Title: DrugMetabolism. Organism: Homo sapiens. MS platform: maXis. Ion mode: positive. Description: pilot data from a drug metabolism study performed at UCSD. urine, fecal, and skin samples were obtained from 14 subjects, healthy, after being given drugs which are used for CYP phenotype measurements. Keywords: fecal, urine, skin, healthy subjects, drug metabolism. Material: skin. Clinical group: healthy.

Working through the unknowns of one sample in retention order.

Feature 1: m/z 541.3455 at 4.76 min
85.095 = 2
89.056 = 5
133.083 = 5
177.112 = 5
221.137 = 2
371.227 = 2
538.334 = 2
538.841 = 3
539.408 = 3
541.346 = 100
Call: No confident formula. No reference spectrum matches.

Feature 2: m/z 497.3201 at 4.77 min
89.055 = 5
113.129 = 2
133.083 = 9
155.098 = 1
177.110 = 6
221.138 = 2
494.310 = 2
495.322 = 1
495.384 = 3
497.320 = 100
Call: No confident formula. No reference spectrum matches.

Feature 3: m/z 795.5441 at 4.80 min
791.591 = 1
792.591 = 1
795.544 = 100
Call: Ion formula probably C39H80NaO14+. This ion alone may not settle the call.

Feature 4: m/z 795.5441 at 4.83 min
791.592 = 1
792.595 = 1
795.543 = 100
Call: Ion formula probably C39H80NaO14+. This ion alone may not settle the call.

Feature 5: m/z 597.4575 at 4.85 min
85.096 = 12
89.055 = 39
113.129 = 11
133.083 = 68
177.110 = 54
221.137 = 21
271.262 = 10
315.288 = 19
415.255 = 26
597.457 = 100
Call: Ion C31H65O10+, likely [M+H]+ of C31H64O10; structure open.

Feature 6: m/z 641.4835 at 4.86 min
85.095 = 12
89.055 = 41
133.082 = 66
177.111 = 45 C8H17O4+
221.137 = 15 C10H21O5+
271.260 = 14 C17H35O2+
315.289 = 13 C19H39O3+
459.280 = 21 C20H43O11+
460.286 = 10
641.484 = 100 C33H69O11+ precursor
Call: Ion formula C33H69O11+; adduct and structure open.

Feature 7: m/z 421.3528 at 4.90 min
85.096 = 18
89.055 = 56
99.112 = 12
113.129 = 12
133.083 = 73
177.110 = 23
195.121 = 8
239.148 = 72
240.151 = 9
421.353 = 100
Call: Ion formula C23H49O6+; adduct and structure open. This scan alone may not settle the call.

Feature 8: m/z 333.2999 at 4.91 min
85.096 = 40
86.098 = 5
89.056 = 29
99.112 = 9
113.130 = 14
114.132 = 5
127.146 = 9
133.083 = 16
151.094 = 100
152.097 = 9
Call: Ion formula probably C19H41O4+. This scan alone may not settle the call. Much of the strong signal is not assigned to this ion.

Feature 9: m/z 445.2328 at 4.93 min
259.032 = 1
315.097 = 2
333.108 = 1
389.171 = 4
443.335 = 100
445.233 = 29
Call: Ion formula C20H39NaO7P+; adduct and structure open. This ion alone may not settle the call. Much of the strong signal is not assigned to this ion.

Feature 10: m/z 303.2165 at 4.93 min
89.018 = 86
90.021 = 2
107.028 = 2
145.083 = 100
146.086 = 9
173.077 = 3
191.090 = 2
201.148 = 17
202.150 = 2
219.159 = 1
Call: Ion formula C16H31O5+; adduct and structure open. This scan alone may not settle the call. Much of the strong signal is not assigned to this ion.

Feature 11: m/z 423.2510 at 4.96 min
133.082 = 11
162.977 = 12 C4H4O5P+
180.988 = 100 C4H6O6P+
198.999 = 25 C4H8O7P+
237.052 = 27 C8H14O6P+
239.148 = 10
293.115 = 17 C12H22O6P+
311.125 = 14 C12H24O7P+
367.189 = 15 C16H32O7P+
423.252 = 17 C20H40O7P+ precursor
Call: Likely dibutyl 2-dibutoxyphosphorylbutanedioate, CCCCOC(=O)CC(C(=O)OCCCC)P(=O)(OCCCC)OCCCC (C20H39O7P, [M+H]+).
Candidates for C20H39O7P [M+H]+, with the chance of each: dibutyl 2-dibutoxyphosphorylbutanedioate, CCCCOC(=O)CC(C(=O)OCCCC)P(=O)(OCCCC)OCCCC 0.76 | other 0.24

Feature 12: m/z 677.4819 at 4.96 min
351.250 = 1
365.139 = 2
619.430 = 1 C31H64NaO10+
675.398 = 1
675.474 = 2
677.481 = 100
Call: Ion C34H70NaO11+, likely [M+Na]+ of C34H70O11; structure open. This ion alone may not settle the call.

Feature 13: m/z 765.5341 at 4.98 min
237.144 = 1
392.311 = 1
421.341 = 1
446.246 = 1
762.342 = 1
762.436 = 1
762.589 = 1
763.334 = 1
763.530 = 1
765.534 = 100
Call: Ion formula probably C42H79NaO8P+. This ion alone may not settle the call.

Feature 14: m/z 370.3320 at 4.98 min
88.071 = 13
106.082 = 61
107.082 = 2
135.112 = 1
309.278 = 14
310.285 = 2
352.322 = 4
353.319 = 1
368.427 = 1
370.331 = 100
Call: Ion formula C22H44NO3+; adduct and structure open. This scan alone may not settle the call.

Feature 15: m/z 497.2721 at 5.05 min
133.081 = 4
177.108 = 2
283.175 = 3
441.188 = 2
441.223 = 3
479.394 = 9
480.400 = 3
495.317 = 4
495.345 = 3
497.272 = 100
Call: Ion formula C24H42NaO9+; adduct and structure open. This ion alone may not settle the call.

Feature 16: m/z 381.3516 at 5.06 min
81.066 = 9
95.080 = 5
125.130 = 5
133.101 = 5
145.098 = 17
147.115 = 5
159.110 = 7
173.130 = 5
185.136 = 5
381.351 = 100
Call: Ion formula probably C28H45+. This scan alone may not settle the call.

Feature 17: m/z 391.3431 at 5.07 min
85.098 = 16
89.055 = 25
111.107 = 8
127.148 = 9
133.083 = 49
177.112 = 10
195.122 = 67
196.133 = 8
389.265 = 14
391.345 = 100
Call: Small ions: 127.148 C9H19+. No confident formula. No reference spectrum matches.

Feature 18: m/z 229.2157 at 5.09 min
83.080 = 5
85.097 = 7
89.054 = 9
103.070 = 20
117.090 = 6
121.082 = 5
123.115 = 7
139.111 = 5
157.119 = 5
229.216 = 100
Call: Ion formula C14H29O2+; adduct and structure open. This scan alone may not settle the call.

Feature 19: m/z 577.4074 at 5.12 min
80.050 = 4
337.111 = 6
381.352 = 3
397.346 = 100 C28H45O+
398.351 = 19
399.344 = 3
415.345 = 4
575.331 = 3
575.410 = 25
577.407 = 14 C34H57O7+ precursor
Call: Ion formula probably C34H57O7+. This scan alone may not settle the call.
Candidates for C34H56O7 [M+H]+, with the chance of each: CC1CCC2(CC3CC4C5CCC6CC(OC7OC(CO)C(O)C(O)C7O)CCC6(C)C5CCC4(C)C3C2C)OC1 0.16 | CC(C)C(C)CCC(C)C1CCC2C3CC=C4CC(OC5OC(CO)C(O)C(O)C5O)CCC4(C)C3C(=O)CC12C 0.10 | other 0.74

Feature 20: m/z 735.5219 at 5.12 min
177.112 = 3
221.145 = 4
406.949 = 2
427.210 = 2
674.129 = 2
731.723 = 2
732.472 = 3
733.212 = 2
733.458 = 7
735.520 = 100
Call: Ion formula probably C37H76NaO12+. This ion alone may not settle the call.

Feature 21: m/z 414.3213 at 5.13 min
84.039 = 4
102.048 = 4
130.046 = 18
148.058 = 30 C5H10NO4+
149.060 = 2
267.270 = 4 C18H35O+
397.298 = 2
397.335 = 2
412.341 = 2
414.327 = 100
Call: Likely Glu-C18:0, CCCCCCCCCCCCCCCCCC(=O)NC(CCC(=O)O)C(=O)O or a close isomer (C23H43NO5, [M+H]+).
Candidates for C23H43NO5 [M+H]+, with the chance of each: Glu-C18:0, CCCCCCCCCCCCCCCCCC(=O)NC(CCC(=O)O)C(=O)O 0.88 | other 0.12

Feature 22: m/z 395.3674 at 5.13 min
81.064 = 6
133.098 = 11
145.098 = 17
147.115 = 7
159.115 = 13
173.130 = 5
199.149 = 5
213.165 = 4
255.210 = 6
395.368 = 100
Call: Ion formula probably C29H47+. This scan alone may not settle the call.

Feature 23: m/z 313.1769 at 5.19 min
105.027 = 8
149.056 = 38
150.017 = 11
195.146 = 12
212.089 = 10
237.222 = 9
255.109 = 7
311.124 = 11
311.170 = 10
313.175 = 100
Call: Ion formula C18H26NaO3+; adduct and structure open. This ion alone may not settle the call.

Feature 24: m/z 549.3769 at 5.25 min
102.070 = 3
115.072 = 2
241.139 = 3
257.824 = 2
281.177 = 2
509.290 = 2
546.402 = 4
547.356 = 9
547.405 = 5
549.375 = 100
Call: Ion formula probably C32H53O7+. This scan alone may not settle the call.

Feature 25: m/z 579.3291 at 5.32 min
180.988 = 42 C4H6O6P+
234.999 = 24 C7H8O7P+
244.984 = 20 C8H6O7P+
262.994 = 100
319.056 = 38
375.119 = 17
449.192 = 80 C20H34O9P+
505.257 = 48 C24H42O9P+
523.269 = 27 C24H44O10P+
579.331 = 79 C28H52O10P+ precursor
Call: Ion formula probably C28H52O10P+.

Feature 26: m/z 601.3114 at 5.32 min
89.054 = 12
102.062 = 7
124.077 = 6
133.084 = 13 C6H13O3+
155.097 = 5
177.111 = 9 C8H17O4+
315.099 = 8
527.240 = 4 C24H41NaO9P+
545.253 = 5
601.311 = 100 C28H51NaO10P+ precursor
Call: Ion C28H51NaO10P+, likely [M+Na]+ of C28H51O10P; structure open. This scan alone may not settle the call.

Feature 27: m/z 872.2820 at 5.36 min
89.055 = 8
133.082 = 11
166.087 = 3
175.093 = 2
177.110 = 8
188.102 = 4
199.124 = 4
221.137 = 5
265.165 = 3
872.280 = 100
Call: No confident formula. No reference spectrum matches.

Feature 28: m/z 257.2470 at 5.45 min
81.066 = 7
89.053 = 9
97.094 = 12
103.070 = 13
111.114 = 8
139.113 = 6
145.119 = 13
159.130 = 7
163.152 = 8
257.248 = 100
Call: Ion formula probably C16H33O2+.

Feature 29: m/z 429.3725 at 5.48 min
147.116 = 8 C11H15+
189.130 = 8
309.254 = 8
345.282 = 7
359.298 = 8
393.351 = 17 C29H45+
411.364 = 50 C29H47O+
412.371 = 13
427.343 = 55
429.371 = 100 C29H49O2+ precursor
Call: Ion formula probably C29H49O2+.

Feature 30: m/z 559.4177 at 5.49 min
89.055 = 1
124.079 = 1
207.133 = 6
251.125 = 1
267.158 = 2
313.274 = 1 C19H37O3+
557.336 = 1
557.380 = 2
557.407 = 1
559.419 = 100 C29H60NaO8+ precursor
Call: Ion C29H60NaO8+, likely [M+Na]+ of C29H60O8; structure open. This ion alone may not settle the call.
